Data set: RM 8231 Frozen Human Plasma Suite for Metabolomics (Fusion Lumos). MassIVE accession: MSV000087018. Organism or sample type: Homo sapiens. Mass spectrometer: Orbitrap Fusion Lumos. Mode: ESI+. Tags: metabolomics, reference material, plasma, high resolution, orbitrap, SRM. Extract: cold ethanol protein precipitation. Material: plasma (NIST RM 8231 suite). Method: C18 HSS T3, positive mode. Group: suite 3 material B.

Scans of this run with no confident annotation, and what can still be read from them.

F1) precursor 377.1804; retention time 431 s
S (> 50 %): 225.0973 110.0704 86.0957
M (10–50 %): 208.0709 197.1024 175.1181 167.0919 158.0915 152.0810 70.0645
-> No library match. Formula candidates: C18H25N4O5+ (score 0.46, explains 97%). Small ions: 167.0919 C7H11N4O+, 158.0915 C6H12N3O2+, 152.0810 C7H10N3O+, 110.0704 C5H8N3+, 86.0957 C5H12N+, 70.0645 C4H8N+. Possible markers: 110.0704 (histidine immonium), 86.0957 (leucine or isoleucine immonium), 70.0645 (proline immonium).

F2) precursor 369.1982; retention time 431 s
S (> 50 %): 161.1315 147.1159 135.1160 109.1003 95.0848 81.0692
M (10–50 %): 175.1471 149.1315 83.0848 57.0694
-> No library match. Formula candidates: C22H29N2OS+ (score 0.77, explains 100%). The first would be C22H28N2OS as [M+H]+. Assuming C22H29N2OS+: peaks explained: 175.1471 C13H19+, 161.1315 C12H17+, 149.1315 C11H17+, 147.1159 C11H15+, 135.1160 C10H15+, 109.1003 C8H13+, 95.0848 C7H11+, 83.0848 C6H11+, 81.0692 C6H9+, 57.0694 C4H9+.

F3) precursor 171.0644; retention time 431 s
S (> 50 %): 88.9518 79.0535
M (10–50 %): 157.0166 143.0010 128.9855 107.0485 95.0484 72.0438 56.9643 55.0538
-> C8H11O4+; most likely C8H10O4 as [M+H]+. No structure assigned. Much of the strong signal is not assigned to this ion.

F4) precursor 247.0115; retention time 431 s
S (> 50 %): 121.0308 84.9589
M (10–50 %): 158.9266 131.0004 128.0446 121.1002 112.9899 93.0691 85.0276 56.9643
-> Reads as calcium adduct ion (CaC7H11O7+). Estimated probability 0.54.

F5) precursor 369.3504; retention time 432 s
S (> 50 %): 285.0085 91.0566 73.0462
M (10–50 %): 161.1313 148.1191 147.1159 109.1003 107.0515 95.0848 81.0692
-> Ion formula C27H45+; adduct and structure open. A better scan would help confirm this. Much of the strong signal is not assigned to this ion.

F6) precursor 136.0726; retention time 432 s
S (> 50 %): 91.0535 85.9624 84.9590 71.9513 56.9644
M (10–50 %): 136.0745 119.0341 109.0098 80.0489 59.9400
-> Ion formula C8H10NO+; adduct and structure open.

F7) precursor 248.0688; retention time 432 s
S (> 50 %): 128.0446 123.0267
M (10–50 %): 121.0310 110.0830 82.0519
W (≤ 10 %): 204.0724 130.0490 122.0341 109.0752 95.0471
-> [M+H]+ of C8H13N3O4S, probably tinidazole, CCS(=O)(=O)CCn1c([N+](=O)[O-])cnc1C. Class: Azoles. Estimated probability 0.72.
Chance of each structure for C8H13N3O4S [M+H]+: tinidazole, CCS(=O)(=O)CCn1c([N+](=O)[O-])cnc1C 72%; other 28%
Assigned peaks: 109.0752 = C6H9N2+ (loss of C2H5NO4S); 121.0310 = C4H9O2S+ (*CCS(=O)(=O)CC); 128.0446 = C4H6N3O2+ (*n1c([N+](=O)[O-])cnc1C)

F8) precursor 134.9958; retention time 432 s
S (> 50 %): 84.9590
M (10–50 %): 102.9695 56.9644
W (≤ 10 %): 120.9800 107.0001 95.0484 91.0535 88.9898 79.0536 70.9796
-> Reads as calcium adduct ion (CaC2H7O4+). Estimated probability 0.78.
